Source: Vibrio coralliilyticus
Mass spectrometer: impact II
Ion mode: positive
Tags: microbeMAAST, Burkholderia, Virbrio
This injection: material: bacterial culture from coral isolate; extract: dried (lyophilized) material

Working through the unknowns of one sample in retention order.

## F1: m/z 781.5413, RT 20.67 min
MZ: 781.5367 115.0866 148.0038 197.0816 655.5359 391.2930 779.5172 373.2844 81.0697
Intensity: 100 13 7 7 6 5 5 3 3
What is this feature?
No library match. Formula: undetermined. By mass alone: 115.0866 C5H11N2O+, 81.0697 C6H9+.

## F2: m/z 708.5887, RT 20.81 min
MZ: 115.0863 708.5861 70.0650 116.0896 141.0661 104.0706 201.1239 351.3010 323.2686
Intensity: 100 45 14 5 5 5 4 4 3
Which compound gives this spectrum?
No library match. Formula: undetermined. By mass alone: 141.0661 C6H9N2O2+, 115.0863 C5H11N2O+, 70.0650 C4H8N+.

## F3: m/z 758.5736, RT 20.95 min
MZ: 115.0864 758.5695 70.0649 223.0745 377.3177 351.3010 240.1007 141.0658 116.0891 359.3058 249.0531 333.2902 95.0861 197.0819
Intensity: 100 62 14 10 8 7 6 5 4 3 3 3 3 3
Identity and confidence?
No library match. Formula: undetermined. By mass alone: 115.0864 C5H11N2O+, 70.0649 C4H8N+.

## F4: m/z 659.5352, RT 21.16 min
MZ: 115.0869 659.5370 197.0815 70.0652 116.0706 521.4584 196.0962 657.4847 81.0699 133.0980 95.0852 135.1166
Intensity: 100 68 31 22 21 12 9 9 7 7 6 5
label: [C5H11N2O+] [C40H71N2O5+ precursor] [C10H13O4+] [C4H8N+] [C5H10NO2+] [C36H59NO+•] [C10H14NO3+] - [C6H9+] [C5H13N2O2+] [C7H11+] [C10H15+]
Which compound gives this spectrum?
Tentatively CCC=CCC=CCC=CCC=CCCCCCCCCCCC(=O)OC(CCCC)CCCCCC(=O)NC(CCCN)C(=O)O or a related isomer (C40H70N2O5, [M+H]+).
Chance of each structure for C40H70N2O5 [M+H]+: 0.08 CCC=CCC=CCC=CCC=CCCCCCCCCCCC(=O)OC(CCCC)CCCCCC(=O)NC(CCCN)C(=O)O; 0.08 CCC=CCC=CCC=CCC=CCCC(=O)OC(CCCCCCCCCC)CCCCCCCC(=O)NC(CCCN)C(=O)O; 0.07 CCC=CCC=CC(C=CCCCCCC(=O)NC(CCCN)C(=O)O)OC(=O)CCCCCCCC=CCCCCCCCCC; 0.03 CCC=CCC=CCC=CCCCCCC(=O)OC(C=CCCCCCCCCC)CCCCCCC(=O)NC(CCCN)C(=O)O; 0.03 CCCCC=CCC=CCCCCCCCC(=O)OC(C=CCC=CCCCCC)CCCCCCC(=O)NC(CCCN)C(=O)O; 0.71 something else

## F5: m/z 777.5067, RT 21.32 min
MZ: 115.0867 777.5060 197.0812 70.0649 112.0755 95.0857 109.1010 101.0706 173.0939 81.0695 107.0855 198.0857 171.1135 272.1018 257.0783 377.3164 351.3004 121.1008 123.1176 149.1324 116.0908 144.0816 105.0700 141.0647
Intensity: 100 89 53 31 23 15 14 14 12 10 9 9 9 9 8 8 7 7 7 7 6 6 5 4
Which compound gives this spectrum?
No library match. Formula: undetermined. By mass alone: 149.1324 C11H17+, 121.1008 C9H13+, 115.0867 C5H11N2O+, 112.0755 C6H10NO+, 109.1010 C8H13+, 107.0855 C8H11+, 105.0700 C8H9+, 101.0706 C4H9N2O+, 95.0857 C7H11+, 81.0695 C6H9+, 70.0649 C4H8N+. Commonly read as 70.0649 (proline immonium), though other structures fit.

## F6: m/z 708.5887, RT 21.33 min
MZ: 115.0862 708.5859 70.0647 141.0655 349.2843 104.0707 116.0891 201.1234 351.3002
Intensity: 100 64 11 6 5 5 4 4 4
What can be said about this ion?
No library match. Tentative formulas, best first: C41H78N3O6+ (92% of fragment height). By mass alone: 141.0655 C6H9N2O2+, 115.0862 C5H11N2O+, 70.0647 C4H8N+.

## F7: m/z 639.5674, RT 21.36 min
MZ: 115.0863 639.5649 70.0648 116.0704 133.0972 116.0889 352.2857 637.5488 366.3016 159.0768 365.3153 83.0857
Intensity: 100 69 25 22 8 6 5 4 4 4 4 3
label: [C5H11N2O+] [C38H75N2O5+ precursor] [C4H8N+] [C5H10NO2+] [C5H13N2O2+] - [C21H38NO3+] - - [C6H11N2O3+] - -
Which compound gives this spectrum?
C38H75N2O5+; most likely C38H74N2O5 as [M+H]+. No structure assigned. Likely class: Carboxylic acids and derivatives.
Chance of each structure for C38H74N2O5 [M+H]+: 0.08 CCCCCCCCCCCCCCCCC(=O)OC(CCCCCCCCCCCCC)CC(=O)NC(CCCN)C(=O)O (in silico); 0.03 CCCCCCCCCCCCCCCCC(=O)OC(CCCCCCCC)CCCCCCC(=O)NC(CCCN)C(=O)O; 0.03 CC(C)CCCCCCCCCCCCCC(=O)OC(CCCCCCCCCCC(C)C)CC(=O)NC(CCCN)C(=O)O (in silico); 0.86 something else

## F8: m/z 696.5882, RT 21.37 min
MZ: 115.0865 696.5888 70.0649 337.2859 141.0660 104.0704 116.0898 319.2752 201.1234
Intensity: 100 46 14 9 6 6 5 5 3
label: [C5H11N2O+] [C40H78N3O6+ precursor] [C4H8N+] [C20H37N2O2+] [C6H9N2O2+] [C4H10NO2+] - [C20H35N2O+] -
Annotation?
Ion formula probably C40H78N3O6+.

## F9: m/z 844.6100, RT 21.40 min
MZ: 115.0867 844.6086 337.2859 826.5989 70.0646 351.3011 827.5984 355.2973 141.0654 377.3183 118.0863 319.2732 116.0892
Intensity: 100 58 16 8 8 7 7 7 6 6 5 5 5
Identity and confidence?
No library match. Formula: undetermined. By mass alone: 141.0654 C6H9N2O2+, 115.0867 C5H11N2O+, 70.0646 C4H8N+.

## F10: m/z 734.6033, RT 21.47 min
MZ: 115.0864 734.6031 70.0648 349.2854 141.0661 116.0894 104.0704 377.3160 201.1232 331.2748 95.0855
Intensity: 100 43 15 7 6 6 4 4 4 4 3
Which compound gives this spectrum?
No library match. Tentative formulas, best first: C43H80N3O6+ (95% of fragment height). By mass alone: 141.0661 C6H9N2O2+, 115.0864 C5H11N2O+, 70.0648 C4H8N+.

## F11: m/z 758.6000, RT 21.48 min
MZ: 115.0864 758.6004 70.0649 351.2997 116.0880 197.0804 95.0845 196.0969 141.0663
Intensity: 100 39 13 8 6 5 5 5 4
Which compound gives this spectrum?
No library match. Formula: undetermined. By mass alone: 115.0864 C5H11N2O+, 70.0649 C4H8N+.

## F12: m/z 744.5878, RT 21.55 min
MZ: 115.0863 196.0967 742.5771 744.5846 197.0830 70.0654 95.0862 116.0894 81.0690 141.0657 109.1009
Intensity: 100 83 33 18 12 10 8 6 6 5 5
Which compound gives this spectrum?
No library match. Formula: undetermined. By mass alone: 141.0657 C6H9N2O2+, 115.0863 C5H11N2O+, 109.1009 C8H13+, 70.0654 C4H8N+.

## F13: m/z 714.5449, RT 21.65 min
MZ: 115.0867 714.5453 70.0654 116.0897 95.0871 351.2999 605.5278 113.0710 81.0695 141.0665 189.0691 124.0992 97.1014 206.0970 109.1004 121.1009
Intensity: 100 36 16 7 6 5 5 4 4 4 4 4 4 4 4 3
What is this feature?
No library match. Formula: undetermined. By mass alone: 115.0867 C5H11N2O+, 70.0654 C4H8N+. Commonly read as 70.0654 (proline immonium), though other structures fit.

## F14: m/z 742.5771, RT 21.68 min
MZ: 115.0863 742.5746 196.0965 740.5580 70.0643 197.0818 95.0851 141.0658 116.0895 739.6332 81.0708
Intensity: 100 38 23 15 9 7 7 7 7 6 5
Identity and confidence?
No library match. Formula: undetermined. By mass alone: 141.0658 C6H9N2O2+, 115.0863 C5H11N2O+, 95.0851 C7H11+.

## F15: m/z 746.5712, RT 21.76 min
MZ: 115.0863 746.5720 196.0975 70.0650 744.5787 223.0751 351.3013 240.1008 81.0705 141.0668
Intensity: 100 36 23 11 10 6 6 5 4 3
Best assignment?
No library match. Formula: undetermined. By mass alone: 115.0863 C5H11N2O+, 70.0650 C4H8N+.
